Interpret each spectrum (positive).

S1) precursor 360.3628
high, > 30 % at m/z 91.054 [C7H7+], 360.363 [C25H46N+ (precursor)].
mid, 5–30 % at m/z 268.300 [C18H38N+].
low, ≤ 5 % at m/z 109.929, 233.201.
Which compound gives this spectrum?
Likely Cetalkonium, CCCCCCCCCCCCCCCC[N+](C)(C)Cc1ccccc1 or a close isomer (C25H46N, [M]+). Likely class: Benzene and substituted derivatives. RT = 747 s.
Chance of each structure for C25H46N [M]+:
Cetalkonium, CCCCCCCCCCCCCCCC[N+](C)(C)Cc1ccccc1 0.83
other 0.17

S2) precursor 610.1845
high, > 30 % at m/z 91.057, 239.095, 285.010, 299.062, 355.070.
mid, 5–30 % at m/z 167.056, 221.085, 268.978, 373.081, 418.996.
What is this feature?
Likely siloxane background ion. RT = 748 s

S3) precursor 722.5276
high, > 30 % at m/z 327.079 [C18H16O4P+], 579.363, 705.502 [C45H70O4P+].
mid, 5–30 % at m/z 85.102 [C6H13+], 453.220 [C27H34O4P+].
low, ≤ 5 % at m/z 679.547.
Which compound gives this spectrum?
Tentative composition C45H73NO4P+. RT = 750 s.
Chance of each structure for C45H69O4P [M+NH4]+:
tris(4-nonylphenyl) phosphate, CCCCCCCCCc1ccc(OP(=O)(Oc2ccc(CCCCCCCCC)cc2)Oc2ccc(CCCCCCCCC)cc2)cc1 0.20
tris(2-nonylphenyl) phosphate, CCCCCCCCCc1ccccc1OP(=O)(Oc1ccccc1CCCCCCCCC)Oc1ccccc1CCCCCCCCC 0.05
(3-nonylphenyl) bis(4-nonylphenyl) phosphate, CCCCCCCCCc1ccc(OP(=O)(Oc2ccc(CCCCCCCCC)cc2)Oc2cccc(CCCCCCCCC)c2)cc1 0.03
CC(C)CCCCCCc1ccc(OP(=O)(Oc2ccc(CCCCCCC(C)C)cc2)Oc2ccc(CCCCCCC(C)C)cc2)cc1 (in silico) 0.03
other 0.69

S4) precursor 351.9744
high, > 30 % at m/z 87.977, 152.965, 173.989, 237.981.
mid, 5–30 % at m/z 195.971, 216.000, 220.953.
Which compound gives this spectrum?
Likely inorganic or metal-containing ion. RT = 750 s

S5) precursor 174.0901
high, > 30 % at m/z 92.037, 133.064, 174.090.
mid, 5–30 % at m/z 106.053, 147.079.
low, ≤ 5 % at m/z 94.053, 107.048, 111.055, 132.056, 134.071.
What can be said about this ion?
Precursor loses HCN to 147.079. Low-mass fragments fit 132.056 C7H6N3+. RT = 752 s

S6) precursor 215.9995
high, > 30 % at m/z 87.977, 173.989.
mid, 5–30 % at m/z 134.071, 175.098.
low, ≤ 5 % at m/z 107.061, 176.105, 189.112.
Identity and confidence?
Precursor loses C2H2O to 173.989. RT = 753 s

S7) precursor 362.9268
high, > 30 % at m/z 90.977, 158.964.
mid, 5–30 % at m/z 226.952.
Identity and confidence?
Likely salt cluster ion: C5H5O10Na6+. RT = 753 s

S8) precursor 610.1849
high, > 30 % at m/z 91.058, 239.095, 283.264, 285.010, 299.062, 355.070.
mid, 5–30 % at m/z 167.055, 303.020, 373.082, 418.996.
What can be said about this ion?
Likely siloxane background ion. RT = 753 s

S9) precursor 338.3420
high, > 30 % at m/z 81.070 [C6H9+], 83.086 [C6H11+], 95.086 [C7H11+], 97.101 [C7H13+], 109.101 [C8H13+], 111.117 [C8H15+], 135.117 [C10H15+], 303.305 [C22H39+], 321.316 [C22H41O+], 338.342 [C22H44NO+ (precursor)].
Which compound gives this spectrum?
Likely formula C22H43NO ([M+H]+, ion C22H44NO+). RT = 755 s

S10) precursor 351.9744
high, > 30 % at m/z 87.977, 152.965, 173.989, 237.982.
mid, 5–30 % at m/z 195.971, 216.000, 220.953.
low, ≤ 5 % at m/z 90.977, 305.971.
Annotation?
Likely inorganic or metal-containing ion. RT = 756 s

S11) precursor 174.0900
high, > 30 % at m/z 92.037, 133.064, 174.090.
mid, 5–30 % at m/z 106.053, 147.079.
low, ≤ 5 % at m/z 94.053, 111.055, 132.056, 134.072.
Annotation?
Precursor loses HCN to 147.079. Low-mass fragments fit 132.056 C7H6N3+. RT = 758 s

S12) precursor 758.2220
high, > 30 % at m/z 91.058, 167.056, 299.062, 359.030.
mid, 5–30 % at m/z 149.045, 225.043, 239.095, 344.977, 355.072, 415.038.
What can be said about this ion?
Likely siloxane background ion. RT = 759 s

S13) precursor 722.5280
high, > 30 % at m/z 327.078 [C18H16O4P+], 453.219 [C27H34O4P+], 579.359 [C36H52O4P+], 705.502 [C45H70O4P+].
mid, 5–30 % at m/z 85.101 [C6H13+].
low, ≤ 5 % at m/z 131.103, 279.774, 447.349, 596.201, 599.526.
Which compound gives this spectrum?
Tentative composition C45H73NO4P+. RT = 760 s.
Chance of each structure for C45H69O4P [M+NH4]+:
tris(4-nonylphenyl) phosphate, CCCCCCCCCc1ccc(OP(=O)(Oc2ccc(CCCCCCCCC)cc2)Oc2ccc(CCCCCCCCC)cc2)cc1 0.20
tris(2-nonylphenyl) phosphate, CCCCCCCCCc1ccccc1OP(=O)(Oc1ccccc1CCCCCCCCC)Oc1ccccc1CCCCCCCCC 0.05
(3-nonylphenyl) bis(4-nonylphenyl) phosphate, CCCCCCCCCc1ccc(OP(=O)(Oc2ccc(CCCCCCCCC)cc2)Oc2cccc(CCCCCCCCC)c2)cc1 0.03
CC(C)CCCCCCc1ccc(OP(=O)(Oc2ccc(CCCCCCC(C)C)cc2)Oc2ccc(CCCCCCC(C)C)cc2)cc1 (in silico) 0.03
other 0.69

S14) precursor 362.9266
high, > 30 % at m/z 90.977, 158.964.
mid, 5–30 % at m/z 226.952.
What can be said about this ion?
Likely salt cluster ion: C5H5O10Na6+. RT = 761 s

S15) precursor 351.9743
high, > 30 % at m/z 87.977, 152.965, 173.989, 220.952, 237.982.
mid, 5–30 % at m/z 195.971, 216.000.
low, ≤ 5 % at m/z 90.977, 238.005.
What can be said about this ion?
Likely inorganic or metal-containing ion. RT = 762 s

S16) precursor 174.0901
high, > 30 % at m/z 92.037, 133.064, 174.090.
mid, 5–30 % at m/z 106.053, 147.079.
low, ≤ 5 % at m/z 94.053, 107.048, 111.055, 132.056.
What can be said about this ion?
Precursor loses HCN to 147.079. Low-mass fragments fit 132.056 C7H6N3+. RT = 763 s

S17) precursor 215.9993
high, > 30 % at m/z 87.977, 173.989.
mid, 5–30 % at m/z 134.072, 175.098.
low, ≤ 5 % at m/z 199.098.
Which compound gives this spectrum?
Precursor loses C2H2O to 173.989. RT = 764 s

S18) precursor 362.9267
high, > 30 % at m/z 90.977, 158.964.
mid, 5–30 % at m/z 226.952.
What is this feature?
Likely inorganic or metal-containing ion. RT = 767 s

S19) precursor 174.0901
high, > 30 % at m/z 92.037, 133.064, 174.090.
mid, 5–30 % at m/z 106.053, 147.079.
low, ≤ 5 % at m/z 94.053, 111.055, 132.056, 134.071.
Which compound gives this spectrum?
Precursor loses HCN to 147.079. Low-mass fragments fit 132.056 C7H6N3+. RT = 769 s

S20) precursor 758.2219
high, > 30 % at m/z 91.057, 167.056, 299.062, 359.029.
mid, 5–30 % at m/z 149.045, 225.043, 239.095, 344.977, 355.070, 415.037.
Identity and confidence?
Likely siloxane background ion. RT = 770 s

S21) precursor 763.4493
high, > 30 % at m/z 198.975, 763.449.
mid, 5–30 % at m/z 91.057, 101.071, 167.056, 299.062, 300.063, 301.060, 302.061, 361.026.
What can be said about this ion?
Low-mass fragments fit 101.071 C4H9N2O+. RT = 771 s

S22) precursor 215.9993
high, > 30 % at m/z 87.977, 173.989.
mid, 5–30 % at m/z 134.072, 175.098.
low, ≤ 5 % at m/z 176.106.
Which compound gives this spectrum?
Precursor loses C2H2O to 173.989. RT = 771 s

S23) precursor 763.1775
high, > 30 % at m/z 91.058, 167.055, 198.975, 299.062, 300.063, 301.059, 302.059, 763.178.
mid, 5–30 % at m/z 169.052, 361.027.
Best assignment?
Not annotated. RT = 773 s

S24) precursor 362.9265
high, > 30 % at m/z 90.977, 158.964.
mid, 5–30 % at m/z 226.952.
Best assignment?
Likely salt cluster ion: C5H5O10Na6+. RT = 773 s

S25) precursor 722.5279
high, > 30 % at m/z 327.078 [C18H16O4P+], 453.220 [C27H34O4P+], 579.361 [C36H52O4P+], 705.501 [C45H70O4P+].
mid, 5–30 % at m/z 85.102 [C6H13+].
low, ≤ 5 % at m/z 170.804, 198.787, 268.255, 712.032.
Which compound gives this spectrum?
Tentative composition C45H73NO4P+. RT = 774 s.
Chance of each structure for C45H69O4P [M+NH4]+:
tris(4-nonylphenyl) phosphate, CCCCCCCCCc1ccc(OP(=O)(Oc2ccc(CCCCCCCCC)cc2)Oc2ccc(CCCCCCCCC)cc2)cc1 0.20
tris(2-nonylphenyl) phosphate, CCCCCCCCCc1ccccc1OP(=O)(Oc1ccccc1CCCCCCCCC)Oc1ccccc1CCCCCCCCC 0.05
(3-nonylphenyl) bis(4-nonylphenyl) phosphate, CCCCCCCCCc1ccc(OP(=O)(Oc2ccc(CCCCCCCCC)cc2)Oc2cccc(CCCCCCCCC)c2)cc1 0.03
CC(C)CCCCCCc1ccc(OP(=O)(Oc2ccc(CCCCCCC(C)C)cc2)Oc2ccc(CCCCCCC(C)C)cc2)cc1 (in silico) 0.03
other 0.69

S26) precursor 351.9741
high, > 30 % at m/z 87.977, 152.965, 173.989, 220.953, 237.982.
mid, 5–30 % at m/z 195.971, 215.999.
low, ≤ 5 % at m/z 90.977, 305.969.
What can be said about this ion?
Likely inorganic or metal-containing ion. RT = 775 s

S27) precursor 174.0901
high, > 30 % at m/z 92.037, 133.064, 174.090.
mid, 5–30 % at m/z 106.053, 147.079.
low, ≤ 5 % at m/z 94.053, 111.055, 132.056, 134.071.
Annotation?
Precursor loses HCN to 147.079. Low-mass fragments fit 132.056 C7H6N3+. RT = 775 s

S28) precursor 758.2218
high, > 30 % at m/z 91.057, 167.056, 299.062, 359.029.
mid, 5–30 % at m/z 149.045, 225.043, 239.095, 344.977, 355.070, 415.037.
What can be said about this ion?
Likely siloxane background ion. RT = 776 s

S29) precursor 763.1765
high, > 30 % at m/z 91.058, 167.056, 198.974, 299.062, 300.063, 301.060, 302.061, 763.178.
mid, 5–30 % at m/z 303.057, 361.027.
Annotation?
Unassigned. RT = 776 s

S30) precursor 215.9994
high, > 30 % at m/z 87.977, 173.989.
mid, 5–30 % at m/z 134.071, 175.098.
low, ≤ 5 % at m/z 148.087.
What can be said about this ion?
Likely inorganic or metal-containing ion. A better scan would help confirm this. RT = 778 s

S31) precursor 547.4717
high, > 30 % at m/z 81.070 [C6H9+], 83.086 [C6H11+], 95.086 [C7H11+], 97.101 [C7H13+], 547.473 [C35H63O4+ (precursor)].
mid, 5–30 % at m/z 93.070 [C7H9+], 121.102 [C9H13+], 123.117 [C9H15+], 135.117 [C10H15+], 237.222 [C16H29O+].
Which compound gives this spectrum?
Tentative composition C35H63O4+. RT = 779 s

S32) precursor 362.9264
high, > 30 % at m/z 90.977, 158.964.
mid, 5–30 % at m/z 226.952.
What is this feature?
Likely inorganic or metal-containing ion. RT = 780 s

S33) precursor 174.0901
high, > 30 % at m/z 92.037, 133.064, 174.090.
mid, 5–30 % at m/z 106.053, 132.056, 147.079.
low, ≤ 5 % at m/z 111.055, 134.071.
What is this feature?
Precursor loses HCN to 147.079. Low-mass fragments fit 132.056 C7H6N3+. RT = 781 s

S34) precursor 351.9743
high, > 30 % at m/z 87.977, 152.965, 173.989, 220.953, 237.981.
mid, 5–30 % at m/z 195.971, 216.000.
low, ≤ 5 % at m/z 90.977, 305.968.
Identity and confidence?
Likely inorganic or metal-containing ion. RT = 781 s

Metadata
Source given for the study: environmental samples
Mass spectrometer: Q Exactive
Sample: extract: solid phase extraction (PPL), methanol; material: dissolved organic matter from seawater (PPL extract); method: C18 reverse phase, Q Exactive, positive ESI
Title: Lab ETNP 2017 and 2018
Keywords: DOM, marine metabolomes
MassIVE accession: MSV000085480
